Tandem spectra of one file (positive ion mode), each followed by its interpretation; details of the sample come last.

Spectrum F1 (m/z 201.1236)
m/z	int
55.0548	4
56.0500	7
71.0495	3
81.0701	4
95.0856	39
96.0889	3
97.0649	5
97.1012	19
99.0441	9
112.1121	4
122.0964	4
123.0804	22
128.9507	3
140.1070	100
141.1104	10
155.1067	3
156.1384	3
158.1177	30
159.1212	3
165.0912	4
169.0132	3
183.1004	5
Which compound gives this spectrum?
The ion is C9H17N2O3+. This scan alone may not settle the call. Retention time: 99 s.
Fragment ions: 158.1177: C8H16NO2+ (loss of HNCO) | 140.1070: C8H14NO+ (loss of CH3NO2) | 123.0804: C8H11O+ (loss of CH6N2O2) | 122.0964: C8H12N+ (loss of CH5NO3) | 112.1121: C7H14N+ (loss of C2H3NO3) | 99.0441: C5H7O2+ | 97.1012: C7H13+ | 97.0649: C6H9O+ | 95.0856: C7H11+ | 81.0701: C6H9+ | 56.0500: C3H6N+

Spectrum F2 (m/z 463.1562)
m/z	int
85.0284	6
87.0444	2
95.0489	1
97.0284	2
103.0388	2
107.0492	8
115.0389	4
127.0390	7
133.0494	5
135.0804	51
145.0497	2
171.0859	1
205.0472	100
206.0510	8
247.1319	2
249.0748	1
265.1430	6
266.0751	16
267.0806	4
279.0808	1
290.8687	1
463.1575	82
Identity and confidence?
[M+Na]+ of C21H28O10; best candidate, uncertain: COc1cc(C(O)C(CO)Oc2c(OC)cc(C(O)C(O)CO)cc2OC)ccc1O. This scan alone may not settle the call. Retention time: 96 s.
Structure candidates for C21H28O10 [M+Na]+, most likely first: COc1cc(C(O)C(CO)Oc2c(OC)cc(C(O)C(O)CO)cc2OC)ccc1O (0.55) | other (0.45)
Fragment ions: 463.1575: C21H28NaO10+ precursor | 266.0751: C11H15NaO6+• | 265.1430: C15H21O4+ | 205.0472: C9H10NaO4+ | 135.0804: C9H11O+ | 133.0494: C5H9O4+ | 127.0390: C6H7O3+ | 115.0389: C5H7O3+ | 107.0492: C7H7O+ | 85.0284: C4H5O2+

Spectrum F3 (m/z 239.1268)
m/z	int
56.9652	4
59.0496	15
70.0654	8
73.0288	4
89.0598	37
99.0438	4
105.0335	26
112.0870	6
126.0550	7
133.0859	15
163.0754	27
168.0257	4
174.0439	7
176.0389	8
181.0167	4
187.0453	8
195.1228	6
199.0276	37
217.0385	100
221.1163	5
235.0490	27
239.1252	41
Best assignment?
C13H19O4+; most likely C13H18O4 as [M+H]+. No structure assigned. Retention time: 98 s.

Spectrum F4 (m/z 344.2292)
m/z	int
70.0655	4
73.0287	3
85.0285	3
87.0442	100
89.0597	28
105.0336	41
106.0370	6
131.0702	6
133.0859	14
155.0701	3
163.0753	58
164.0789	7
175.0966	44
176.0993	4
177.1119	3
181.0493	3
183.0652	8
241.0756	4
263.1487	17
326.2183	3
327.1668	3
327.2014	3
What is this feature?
Likely heptaethylene glycol, OCCOCCOCCOCCOCCOCCOCCO (C14H30O8, [M+NH4]+). Retention time: 89 s.
Structure candidates for C14H30O8 [M+NH4]+, most likely first: heptaethylene glycol, OCCOCCOCCOCCOCCOCCOCCO (0.76) | other (0.24)
Fragment ions: 263.1487: C12H23O6+ (loss of C2H11NO2) | 183.0652: C9H11O4+ | 175.0966: C8H15O4+ | 163.0753: C10H11O2+ | 133.0859: C6H13O3+ (*CCOCCOCCO) | 131.0702: C6H11O3+ | 105.0336: C7H5O+ | 89.0597: C4H9O2+ (*CCOCCO) | 87.0442: C4H7O2+

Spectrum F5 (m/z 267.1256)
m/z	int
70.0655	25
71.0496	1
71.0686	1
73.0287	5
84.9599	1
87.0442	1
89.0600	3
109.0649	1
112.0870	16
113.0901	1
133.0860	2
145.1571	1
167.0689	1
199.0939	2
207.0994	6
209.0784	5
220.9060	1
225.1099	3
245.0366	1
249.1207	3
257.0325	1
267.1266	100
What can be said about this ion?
Low-mass fragments fit 89.0600 C4H9O2+, 73.0287 C3H5O2+, 70.0655 C4H8N+. Retention time: 88 s.

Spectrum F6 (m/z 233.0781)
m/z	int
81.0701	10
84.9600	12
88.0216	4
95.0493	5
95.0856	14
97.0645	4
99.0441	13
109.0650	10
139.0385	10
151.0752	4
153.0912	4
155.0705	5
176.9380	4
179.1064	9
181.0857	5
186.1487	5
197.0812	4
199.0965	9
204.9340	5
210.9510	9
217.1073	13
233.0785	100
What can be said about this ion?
Low-mass fragments fit 155.0705 C8H11O3+, 109.0650 C7H9O+, 95.0856 C7H11+, 95.0493 C6H7O+, 81.0701 C6H9+. Retention time: 89 s.

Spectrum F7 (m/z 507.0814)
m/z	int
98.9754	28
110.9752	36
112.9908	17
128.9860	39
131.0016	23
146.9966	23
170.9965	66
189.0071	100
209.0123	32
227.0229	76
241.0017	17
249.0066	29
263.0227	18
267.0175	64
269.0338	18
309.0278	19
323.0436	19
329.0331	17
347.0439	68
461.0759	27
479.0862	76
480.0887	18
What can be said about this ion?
Likely metal adduct ion. Retention time: 88 s.

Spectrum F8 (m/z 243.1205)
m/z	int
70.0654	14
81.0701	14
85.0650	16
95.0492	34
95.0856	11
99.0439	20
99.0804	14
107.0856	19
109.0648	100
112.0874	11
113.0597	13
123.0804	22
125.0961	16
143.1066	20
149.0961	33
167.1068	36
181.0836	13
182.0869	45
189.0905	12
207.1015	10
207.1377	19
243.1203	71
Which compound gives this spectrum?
Low-mass fragments fit 107.0856 C8H11+, 85.0650 C5H9O+, 81.0701 C6H9+, 70.0654 C4H8N+. Retention time: 97 s.

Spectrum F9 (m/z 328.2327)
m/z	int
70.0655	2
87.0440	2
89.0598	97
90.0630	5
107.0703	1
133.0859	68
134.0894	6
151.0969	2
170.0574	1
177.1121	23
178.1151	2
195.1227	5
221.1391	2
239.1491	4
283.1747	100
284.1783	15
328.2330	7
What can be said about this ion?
[M+NH4]+ of C14H30O7; best candidate, uncertain: CCOCCOCCOCCOCCOCCOCCO. Retention time: 94 s.
Structure candidates for C14H30O7 [M+NH4]+, most likely first: CCOCCOCCOCCOCCOCCOCCO (0.63) | other (0.37)
Fragment ions: 328.2330: C14H34NO7+ precursor | 283.1747: C12H27O7+ (loss of C2H7N) | 239.1491: C10H23O6+ (loss of C4H11NO) | 195.1227: C8H19O5+ | 177.1121: C8H17O4+ | 133.0859: C6H13O3+ | 89.0598: C4H9O2+

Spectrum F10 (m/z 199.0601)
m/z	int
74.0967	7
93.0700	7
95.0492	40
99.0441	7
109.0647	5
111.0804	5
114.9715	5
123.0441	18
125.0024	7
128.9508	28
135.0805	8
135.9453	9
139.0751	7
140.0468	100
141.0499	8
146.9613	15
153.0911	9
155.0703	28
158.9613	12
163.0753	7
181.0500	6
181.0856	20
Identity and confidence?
Tentatively Syringic acid, COc1cc(C(=O)O)cc(OC)c1O or a related isomer (C9H10O5, [M+H]+). Retention time: 85 s.
Structure candidates for C9H10O5 [M+H]+, most likely first: Syringic acid, COc1cc(C(=O)O)cc(OC)c1O (0.27) | 3-Hydroxy-4,5-dimethoxybenzoic acid, COc1cc(C(=O)O)cc(O)c1OC (0.12) | other (0.61)
Fragment ions: 181.0500: C9H9O4+ (loss of H2O) | 155.0703: C8H11O3+ (loss of CO2) | 140.0468: C7H8O3+• | 123.0441: C7H7O2+ (loss of C2H4O3) | 111.0804: C7H11O+ (loss of C2O4) | 109.0647: C7H9O+ (loss of C2H2O4) | 99.0441: C5H7O2+ | 95.0492: C6H7O+ | 93.0700: C7H9+

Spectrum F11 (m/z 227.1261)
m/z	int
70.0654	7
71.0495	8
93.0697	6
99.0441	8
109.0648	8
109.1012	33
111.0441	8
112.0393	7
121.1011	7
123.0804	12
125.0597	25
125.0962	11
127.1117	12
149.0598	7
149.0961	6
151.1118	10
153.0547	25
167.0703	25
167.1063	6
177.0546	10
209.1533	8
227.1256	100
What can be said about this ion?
Low-mass fragments fit 121.1011 C9H13+, 109.1012 C8H13+, 93.0697 C7H9+, 71.0495 C4H7O+, 70.0654 C4H8N+. Retention time: 97 s.

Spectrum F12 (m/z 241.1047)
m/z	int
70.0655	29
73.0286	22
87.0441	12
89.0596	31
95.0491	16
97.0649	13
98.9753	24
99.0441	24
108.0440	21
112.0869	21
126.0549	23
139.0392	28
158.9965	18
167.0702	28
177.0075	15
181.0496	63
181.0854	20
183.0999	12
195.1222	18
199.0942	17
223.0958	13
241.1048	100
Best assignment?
Mass differences fit C2H2O to 199.0942. Low-mass fragments fit 97.0649 C6H9O+, 89.0596 C4H9O2+, 87.0441 C4H7O2+, 73.0286 C3H5O2+, 70.0655 C4H8N+. Retention time: 87 s.

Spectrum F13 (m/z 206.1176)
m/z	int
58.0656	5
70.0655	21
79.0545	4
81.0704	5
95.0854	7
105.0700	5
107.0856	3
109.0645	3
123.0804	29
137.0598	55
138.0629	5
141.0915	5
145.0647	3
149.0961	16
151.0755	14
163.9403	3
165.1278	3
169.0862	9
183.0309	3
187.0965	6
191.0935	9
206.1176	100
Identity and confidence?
Best ion formula, uncertain: C12H16NO2+. Retention time: 88 s.
Fragment ions: 206.1176: C12H16NO2+ precursor | 191.0935: C11H13NO2+• | 151.0755: C9H11O2+ (loss of C3H5N) | 149.0961: C10H13O+ (loss of C2H3NO) | 145.0647: C10H9O+ (loss of C2H7NO) | 141.0915: C8H13O2+ (loss of C4H3N) | 137.0598: C8H9O2+ (loss of C4H7N) | 123.0804: C8H11O+ (loss of C4H5NO) | 109.0645: C7H9O+ (loss of C5H7NO) | 107.0856: C8H11+ (loss of C4H5NO2) | 105.0700: C8H9+ | 95.0854: C7H11+ | 81.0704: C6H9+ | 79.0545: C6H7+ | 70.0655: C4H8N+ | 58.0656: C3H8N+

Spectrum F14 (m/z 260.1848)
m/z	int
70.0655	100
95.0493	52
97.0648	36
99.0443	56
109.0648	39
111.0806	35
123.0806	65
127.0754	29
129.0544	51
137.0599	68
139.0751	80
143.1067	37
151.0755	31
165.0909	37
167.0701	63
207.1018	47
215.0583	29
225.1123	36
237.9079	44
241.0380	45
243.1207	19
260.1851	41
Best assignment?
Best ion formula, uncertain: C13H26NO4+. Retention time: 96 s.
Fragment ions: 260.1851: C13H26NO4+ precursor | 165.0909: C10H13O2+ (loss of C3H13NO2) | 143.1067: C8H15O2+ | 139.0751: C8H11O2+ | 137.0599: C8H9O2+ | 129.0544: C6H9O3+ | 127.0754: C7H11O2+ | 123.0806: C8H11O+ | 111.0806: C7H11O+ | 109.0648: C7H9O+ | 99.0443: C5H7O2+ | 97.0648: C6H9O+ | 95.0493: C6H7O+

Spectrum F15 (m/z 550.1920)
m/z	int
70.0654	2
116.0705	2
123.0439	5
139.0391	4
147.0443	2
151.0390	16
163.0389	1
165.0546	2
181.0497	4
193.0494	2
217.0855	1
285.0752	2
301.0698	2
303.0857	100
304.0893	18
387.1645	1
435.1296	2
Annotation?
Ranked ion formulas (unconfirmed): C26H32NO12+ 0.82. Top candidate: [M+NH4]+ of C26H28O12. Assuming C26H32NO12+: main product ions: 303.0857 C16H15O6+, 181.0497 C9H9O4+, 151.0390 C8H7O3+, 123.0439 C7H7O2+. Retention time: 95 s.

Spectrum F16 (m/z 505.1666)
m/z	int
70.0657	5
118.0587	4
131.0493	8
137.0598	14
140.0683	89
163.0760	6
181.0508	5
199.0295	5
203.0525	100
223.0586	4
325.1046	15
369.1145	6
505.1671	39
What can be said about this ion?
Likely Hovetrichoside A, COc1cc(C(CO)C(OC2OC(CO)C(O)C(O)C2O)c2ccc(O)c(OC)c2)ccc1O or a close isomer (C23H30O11, [M+Na]+). Retention time: 99 s.
Structure candidates for C23H30O11 [M+Na]+, most likely first: Hovetrichoside A, COc1cc(C(CO)C(OC2OC(CO)C(O)C(O)C2O)c2ccc(O)c(OC)c2)ccc1O (0.29) | other (0.71)
Fragment ions: 505.1671: C23H30NaO11+ precursor | 369.1145: C15H22NaO9+ | 325.1046: C17H18NaO5+ | 223.0586: C9H12NaO5+ | 203.0525: C6H12NaO6+ | 163.0760: C10H11O2+ | 137.0598: C8H9O2+ | 131.0493: C9H7O+

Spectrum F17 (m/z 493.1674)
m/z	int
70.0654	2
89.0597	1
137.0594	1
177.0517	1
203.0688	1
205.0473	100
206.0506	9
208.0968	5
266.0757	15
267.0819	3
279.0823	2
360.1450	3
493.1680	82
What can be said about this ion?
C22H30NaO11+; most likely C22H30O11 as [M+Na]+. No structure assigned. This scan alone may not settle the call. Retention time: 99 s.
Structure candidates for C22H30O11 [M+Na]+, most likely first: COc1cc(C(O)C(CO)Oc2c(OC)cc(C(O)C(O)CO)cc2OC)cc(OC)c1O (in silico) (0.16) | other (0.84)
Fragment ions: 493.1680: C22H30NaO11+ precursor | 266.0757: C11H15NaO6+• | 205.0473: C9H10NaO4+

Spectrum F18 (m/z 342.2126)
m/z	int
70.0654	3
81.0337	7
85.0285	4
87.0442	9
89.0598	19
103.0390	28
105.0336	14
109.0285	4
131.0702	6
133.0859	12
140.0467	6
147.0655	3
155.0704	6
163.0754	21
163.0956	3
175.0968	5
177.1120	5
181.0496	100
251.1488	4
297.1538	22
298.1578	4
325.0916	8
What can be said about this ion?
Best ion formula, uncertain: C14H32NO8+. Retention time: 94 s.
Fragment ions: 297.1538: C12H25O8+ (loss of C2H7N) | 251.1488: C11H23O6+ (loss of C3H9NO2) | 181.0496: C9H9O4+ | 177.1120: C8H17O4+ | 175.0968: C8H15O4+ | 163.0754: C10H11O2+ | 155.0704: C8H11O3+ | 133.0859: C6H13O3+ | 131.0702: C6H11O3+ | 105.0336: C7H5O+ | 103.0390: C4H7O3+ | 89.0598: C4H9O2+ | 87.0442: C4H7O2+ | 85.0285: C4H5O2+ | 81.0337: C5H5O+

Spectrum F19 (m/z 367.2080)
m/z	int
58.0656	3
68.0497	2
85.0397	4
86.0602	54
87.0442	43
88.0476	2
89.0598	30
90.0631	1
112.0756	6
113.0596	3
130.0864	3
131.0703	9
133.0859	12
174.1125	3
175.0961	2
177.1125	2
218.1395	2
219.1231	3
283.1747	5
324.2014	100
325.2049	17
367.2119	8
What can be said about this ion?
Ranked ion formulas (unconfirmed): C15H31N2O8+ 0.14. Mass differences fit HNCO to 324.2014. Low-mass fragments fit 89.0598 C4H9O2+, 87.0442 C4H7O2+, 86.0602 C4H8NO+. Retention time: 97 s.

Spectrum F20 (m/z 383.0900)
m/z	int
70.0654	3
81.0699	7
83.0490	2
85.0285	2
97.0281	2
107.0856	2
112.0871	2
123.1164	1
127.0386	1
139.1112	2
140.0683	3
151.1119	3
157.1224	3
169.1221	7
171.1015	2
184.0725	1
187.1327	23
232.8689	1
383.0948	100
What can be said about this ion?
Ranked ion formulas (unconfirmed): C16H19N2O7S+ 0.49. Low-mass fragments fit 151.1119 C10H15O+, 123.1164 C9H15+, 107.0856 C8H11+, 85.0285 C4H5O2+, 81.0699 C6H9+, 70.0654 C4H8N+. Retention time: 94 s.

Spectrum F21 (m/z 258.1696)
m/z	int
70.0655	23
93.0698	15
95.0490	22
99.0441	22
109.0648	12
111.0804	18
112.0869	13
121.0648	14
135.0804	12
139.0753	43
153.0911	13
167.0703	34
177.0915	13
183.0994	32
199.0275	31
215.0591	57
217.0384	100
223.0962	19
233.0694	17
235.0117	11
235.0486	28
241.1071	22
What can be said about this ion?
Best ion formula, uncertain: C13H24NO4+. This scan alone may not settle the call. Retention time: 98 s.

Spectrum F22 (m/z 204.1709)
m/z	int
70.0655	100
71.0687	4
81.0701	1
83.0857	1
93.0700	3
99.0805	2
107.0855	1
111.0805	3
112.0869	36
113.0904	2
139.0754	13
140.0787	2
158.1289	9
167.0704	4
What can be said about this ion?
Best ion formula, uncertain: C9H22N3O2+. This spectrum alone may not be enough to confirm it. Retention time: 98 s.
Structure candidates for C9H21N3O2 [M+H]+, most likely first: 2-(4,4-diethoxybutyl)guanidine, CCOC(CCCN=C(N)N)OCC (0.23) | other (0.77)
Fragment ions: 158.1289: C7H16N3O+ (loss of C2H6O) | 112.0869: C5H10N3+ (loss of C4H12O2) | 70.0655: C4H8N+

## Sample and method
Species: Homo sapiens
MS platform: Q Exactive
Material: oral cavity swab
Extract: ethanol-water (9:1)
Method: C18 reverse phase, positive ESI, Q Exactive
Time: day 2
MassIVE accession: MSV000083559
